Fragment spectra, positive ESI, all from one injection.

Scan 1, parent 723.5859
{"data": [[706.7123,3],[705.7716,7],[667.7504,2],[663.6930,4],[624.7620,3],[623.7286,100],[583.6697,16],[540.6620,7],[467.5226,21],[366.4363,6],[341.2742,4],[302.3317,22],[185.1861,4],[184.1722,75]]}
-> Ion formula probably C42H79N2O7+. This scan alone may not settle the call. Much of the strong signal is not assigned to this ion. Retention time: 52.3 min.

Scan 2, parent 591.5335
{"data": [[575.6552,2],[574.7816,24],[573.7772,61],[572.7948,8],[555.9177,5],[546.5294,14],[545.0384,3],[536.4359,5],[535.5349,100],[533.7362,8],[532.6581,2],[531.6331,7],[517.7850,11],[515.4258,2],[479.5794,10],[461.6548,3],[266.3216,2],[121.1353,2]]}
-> Composition C38H71O4+; not identified further. This scan alone may not settle the call. Retention time: 52.3 min.

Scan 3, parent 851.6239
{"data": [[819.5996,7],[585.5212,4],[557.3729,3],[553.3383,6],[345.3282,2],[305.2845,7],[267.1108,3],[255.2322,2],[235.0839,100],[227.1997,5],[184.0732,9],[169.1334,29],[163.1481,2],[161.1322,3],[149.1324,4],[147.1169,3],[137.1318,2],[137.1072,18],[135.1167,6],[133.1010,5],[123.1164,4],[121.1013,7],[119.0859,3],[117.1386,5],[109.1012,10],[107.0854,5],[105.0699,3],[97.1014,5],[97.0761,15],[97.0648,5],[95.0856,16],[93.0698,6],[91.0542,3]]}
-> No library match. Formula: undetermined. By mass alone: 137.1072 C8H13N2+, 135.1167 C10H15+, 121.1013 C9H13+, 117.1386 C6H17N2+, 109.1012 C8H13+, 97.1014 C7H13+, 97.0761 C5H9N2+, 95.0856 C7H11+, 93.0698 C7H9+. Retention time: 52.8 min.

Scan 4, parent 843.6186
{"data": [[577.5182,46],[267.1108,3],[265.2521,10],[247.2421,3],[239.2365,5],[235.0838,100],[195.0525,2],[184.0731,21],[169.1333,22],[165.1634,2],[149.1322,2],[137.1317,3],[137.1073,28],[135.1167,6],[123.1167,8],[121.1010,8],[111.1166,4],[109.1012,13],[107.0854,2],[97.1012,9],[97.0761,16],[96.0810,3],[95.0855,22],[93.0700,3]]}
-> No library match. Formula: undetermined. By mass alone: 137.1073 C8H13N2+, 135.1167 C10H15+, 123.1167 C9H15+, 121.1010 C9H13+, 109.1012 C8H13+, 97.1012 C7H13+, 97.0761 C5H9N2+, 95.0855 C7H11+. Retention time: 52.8 min.

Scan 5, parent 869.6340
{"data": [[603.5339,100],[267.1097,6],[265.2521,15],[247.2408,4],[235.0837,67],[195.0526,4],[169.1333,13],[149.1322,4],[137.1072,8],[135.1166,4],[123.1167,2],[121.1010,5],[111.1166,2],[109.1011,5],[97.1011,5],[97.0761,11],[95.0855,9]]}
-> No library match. Formula: undetermined. By mass alone: 137.1072 C8H13N2+, 109.1011 C8H13+, 97.1011 C7H13+, 97.0761 C5H9N2+, 95.0855 C7H11+. Retention time: 53.2 min.

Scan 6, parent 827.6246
{"data": [[795.5976,7,"C45H84N2O7P+"],[561.5240,5],[555.3564,5,"C29H52N2O6P+"],[279.2679,24,"C19H35O+"],[267.1097,3],[265.2520,3],[261.2564,2],[235.0839,100,"C8H16N2O4P+"],[184.0731,5,"C5H15NO4P+"],[169.1334,28,"C9H17N2O+"],[155.1181,2],[149.1325,4],[137.1073,17,"C8H13N2+"],[135.1167,9,"C10H15+"],[123.1167,3],[121.1011,10,"C9H13+"],[111.1166,2],[109.1012,9,"C8H13+"],[107.0856,5,"C8H11+"],[97.1012,6,"C7H13+"],[97.0761,13,"C5H9N2+"],[97.0648,8,"C6H9O+"],[95.0856,13,"C7H11+"],[93.0699,5,"C7H9+"]]}
-> Ion formula probably C46H88N2O8P+. Retention time: 54.4 min.

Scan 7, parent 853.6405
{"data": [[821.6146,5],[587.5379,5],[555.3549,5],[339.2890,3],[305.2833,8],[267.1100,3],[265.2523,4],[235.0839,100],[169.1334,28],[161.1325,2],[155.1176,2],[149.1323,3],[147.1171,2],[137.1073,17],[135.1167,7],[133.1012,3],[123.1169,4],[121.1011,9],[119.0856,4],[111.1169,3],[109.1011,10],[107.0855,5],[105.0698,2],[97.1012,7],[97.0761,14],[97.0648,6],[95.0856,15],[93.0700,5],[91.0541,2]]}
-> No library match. Formula: undetermined. By mass alone: 137.1073 C8H13N2+, 135.1167 C10H15+, 121.1011 C9H13+, 109.1011 C8H13+, 97.1012 C7H13+, 97.0761 C5H9N2+, 95.0856 C7H11+. Retention time: 54.7 min.

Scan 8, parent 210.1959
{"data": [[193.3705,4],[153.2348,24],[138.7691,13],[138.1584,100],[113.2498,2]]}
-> Composition C12H24N3+; not identified further. This scan alone may not settle the call. Much of the strong signal is not assigned to this ion. Retention time: 55.5 min.

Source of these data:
Source: Homo sapiens
Instrument: LTQ Orbitrap Velos
Sample: method: lipidomics LC-MS/MS positive mode, HSS T3 column, LTQ Orbitrap Velos; material: primary human airway epithelial cells; time: 48 h; treatment: mock infection
Dataset: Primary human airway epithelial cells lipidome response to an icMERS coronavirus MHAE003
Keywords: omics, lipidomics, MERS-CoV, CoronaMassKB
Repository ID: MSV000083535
